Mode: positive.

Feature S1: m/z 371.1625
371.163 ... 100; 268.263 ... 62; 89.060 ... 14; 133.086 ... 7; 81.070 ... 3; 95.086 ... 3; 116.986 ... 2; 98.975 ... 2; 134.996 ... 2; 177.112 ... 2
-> Fragments with one fitting formula: 89.060 C4H9O2+. Elutes at 5.7 min.

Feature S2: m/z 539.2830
539.282 ... 100 (C26H44NaO10+ (precursor)); 479.263 ... 56 (C24H40NaO8+ (C2H4O2 lost)); 173.132 ... 44 (C13H17+); 89.060 ... 36 (C4H9O2+); 359.219 ... 33 (C20H32NaO4+); 119.086 ... 30 (C9H11+); 419.241 ... 29; 133.086 ... 26; 81.070 ... 21 (C6H9+); 197.153 ... 18
-> Ion C26H44NaO10+, likely [M+Na]+ of C26H44O10; structure open. Elutes at 5.7 min.

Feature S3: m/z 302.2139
165.164 ... 100 (C12H21+); 189.164 ... 75 (C14H21+); 109.101 ... 60 (C8H13+); 81.070 ... 55 (C6H9+); 95.086 ... 54 (C7H11+); 207.174 ... 44 (C14H23O+ (C2H9NOS lost)); 76.039 ... 39 (C2H6NO2+); 69.070 ... 30 (C5H9+); 83.086 ... 29 (C6H11+); 123.117 ... 29 (C9H15+)
-> Ion formula probably C16H32NO2S+. Elutes at 5.7 min.

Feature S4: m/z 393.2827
85.028 ... 100 (C4H5O2+); 60.081 ... 22; 393.282 ... 20 (C20H41O7+ (precursor)); 81.070 ... 12 (C6H9+); 93.070 ... 11 (C7H9+); 67.055 ... 10 (C5H7+); 86.032 ... 9; 95.085 ... 8 (C7H11+); 79.054 ... 8 (C6H7+); 107.085 ... 7 (C8H11+)
-> Ion formula probably C20H41O7+. A better scan would help confirm this. Elutes at 5.7 min.
Structure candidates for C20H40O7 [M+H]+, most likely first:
  CCCCCCCCCC(=O)OCCOCCOCCOCCOCCO 0.35
  none of these 0.65

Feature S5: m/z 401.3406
85.028 ... 100 (C4H5O2+); 95.085 ... 57 (C7H11+); 127.112 ... 54 (C8H15O+); 383.331 ... 53 (C27H43O+ (H2O lost)); 81.070 ... 51 (C6H9+); 109.101 ... 49 (C8H13+); 365.320 ... 34 (C27H41+ (2 H2O lost)); 147.117 ... 33 (C11H15+); 161.132 ... 32 (C12H17+); 189.164 ... 32 (C14H21+)
-> Ion C27H45O2+, likely [M+H]+ of C27H44O2; structure open. Elutes at 5.7 min.

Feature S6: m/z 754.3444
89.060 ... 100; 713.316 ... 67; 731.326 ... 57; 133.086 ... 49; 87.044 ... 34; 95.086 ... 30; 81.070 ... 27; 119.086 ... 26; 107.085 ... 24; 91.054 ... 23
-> Fragments with one fitting formula: 119.086 C9H11+, 107.085 C8H11+, 95.086 C7H11+, 91.054 C7H7+, 89.060 C4H9O2+, 87.044 C4H7O2+, 81.070 C6H9+. Elutes at 5.7 min.

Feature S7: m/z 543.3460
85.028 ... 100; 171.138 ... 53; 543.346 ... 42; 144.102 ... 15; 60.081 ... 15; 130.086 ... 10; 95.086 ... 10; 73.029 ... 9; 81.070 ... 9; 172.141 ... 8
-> Candidate ion formulas, none certain: C28H51N2O6S+, score 0.54. Assuming C28H51N2O6S+: fragments: 171.138 C10H19O2+, 144.102 C7H14NO2+, 130.086 C6H12NO2+, 95.086 C7H11+, 85.028 C4H5O2+, 81.070 C6H9+, 73.029 C3H5O2+, 60.081 C3H10N+. Elutes at 5.7 min.

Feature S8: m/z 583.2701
583.270 ... 100 (C27H44NaO12+ (precursor)); 201.164 ... 72 (C15H21+); 523.250 ... 67 (C25H40NaO10+ (C2H4O2 lost)); 145.101 ... 64 (C11H13+); 131.086 ... 52 (C10H11+); 463.229 ... 51 (C23H36NaO8+); 159.117 ... 51 (C12H15+); 403.208 ... 47 (C21H32NaO6+); 119.085 ... 46 (C9H11+); 91.054 ... 41 (C7H7+)
-> Ion C27H44NaO12+, likely [M+Na]+ of C27H44O12; structure open. Another ion of the same compound would help confirm this. Elutes at 5.8 min.

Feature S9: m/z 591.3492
85.028 ... 100 (C4H5O2+); 591.346 ... 37 (C28H51N2O11+ (precursor)); 130.086 ... 37 (C6H12NO2+); 144.102 ... 30 (C7H14NO2+); 60.081 ... 23 (C3H10N+); 273.184 ... 22 (C18H25O2+); 119.085 ... 22 (C9H11+); 81.070 ... 18 (C6H9+); 91.054 ... 18 (C7H7+); 79.054 ... 17 (C6H7+)
-> Ion formula probably C28H51N2O11+. Another ion of the same compound would help confirm this. Elutes at 5.7 min.

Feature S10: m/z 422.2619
422.263 ... 100 (C20H37N3NaO5+ (precursor)); 405.236 ... 59 (C20H34N2NaO5+ (NH3 lost)); 155.043 ... 56 (C4H8N2NaO3+); 333.251 ... 31 (C18H34N2NaO2+ (C2H3NO3 lost)); 363.215 ... 28 (C19H32NaO5+ (CH5N3 lost)); 95.085 ... 18 (C7H11+); 81.070 ... 14 (C6H9+); 107.086 ... 14 (C8H11+); 93.070 ... 13 (C7H9+); 109.101 ... 11 (C8H13+)
-> [M+Na]+ of C20H37N3O5; a weak lead is CCCCCCCCCCCCCC(=O)NCC(=O)NC(CC(N)=O)C(=O)O or something close to it. Class: Carboxylic acids and derivatives. Elutes at 5.8 min.
Structure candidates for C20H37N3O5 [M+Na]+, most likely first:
  CCCCCCCCCCCCCC(=O)NCC(=O)NC(CC(N)=O)C(=O)O 0.12
  none of these 0.88

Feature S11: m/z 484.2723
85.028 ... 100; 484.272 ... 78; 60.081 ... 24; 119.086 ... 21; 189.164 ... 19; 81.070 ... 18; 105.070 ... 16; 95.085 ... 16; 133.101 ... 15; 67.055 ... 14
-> Candidate ion formulas, none certain: C25H42NO6S+, score 0.83. Assuming C25H42NO6S+: peaks explained: 189.164 C14H21+, 119.086 C9H11+, 105.070 C8H9+, 95.085 C7H11+, 85.028 C4H5O2+, 81.070 C6H9+, 67.055 C5H7+, 60.081 C3H10N+. Elutes at 5.7 min.

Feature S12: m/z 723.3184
95.086 ... 100 (C7H11+); 281.190 ... 87 (C20H25O+); 131.085 ... 86 (C10H11+); 89.060 ... 76 (C4H9O2+); 81.070 ... 72 (C6H9+); 145.101 ... 70 (C11H13+); 117.070 ... 70 (C9H9+); 105.070 ... 67 (C8H9+); 93.070 ... 66 (C7H9+); 91.054 ... 65 (C7H7+)
-> Ion C34H52NaO15+, likely [M+Na]+ of C34H52O15; structure open. Another ion of the same compound would help confirm this. Elutes at 5.7 min.

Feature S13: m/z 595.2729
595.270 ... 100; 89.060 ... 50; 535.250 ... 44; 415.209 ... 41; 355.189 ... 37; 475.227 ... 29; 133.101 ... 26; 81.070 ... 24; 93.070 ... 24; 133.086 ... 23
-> Mass differences fit C6H12O6 to 415.209. Fragments with one fitting formula: 93.070 C7H9+, 89.060 C4H9O2+, 81.070 C6H9+. Elutes at 5.7 min.

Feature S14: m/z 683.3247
162.112 ... 100 (C7H16NO3+); 89.060 ... 57 (C4H9O2+); 133.086 ... 28; 683.324 ... 28 (C30H47N6O12+ (precursor)); 87.044 ... 23 (C4H7O2+); 95.085 ... 19 (C7H11+); 81.070 ... 18 (C6H9+); 443.240 ... 17; 371.161 ... 16; 383.220 ... 16
-> Ion formula probably C30H47N6O12+. This spectrum alone may not be enough to confirm it. Elutes at 5.7 min.

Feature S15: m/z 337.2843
337.285 ... 100 (C20H37N2O2+ (precursor)); 251.248 ... 19 (C16H31N2+ (C4H6O2 lost)); 123.117 ... 2 (C9H15+); 87.044 ... 2 (C4H7O2+); 195.138 ... 2 (C12H19O2+); 277.141 ... 2; 252.251 ... 1; 81.070 ... 1 (C6H9+); 277.177 ... 1; 95.086 ... 1
-> Ion formula probably C20H37N2O2+. Elutes at 5.7 min.

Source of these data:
Organism: Homo sapiens
Instrument: Q Exactive
Study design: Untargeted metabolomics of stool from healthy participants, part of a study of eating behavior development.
Extract: ethanol-water (9:1)
Clinical group: healthy
Method: C18 RP-UHPLC, Q Exactive, positive mode
Material: stool
Data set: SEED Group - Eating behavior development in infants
Tags: Metabolomics
Accession: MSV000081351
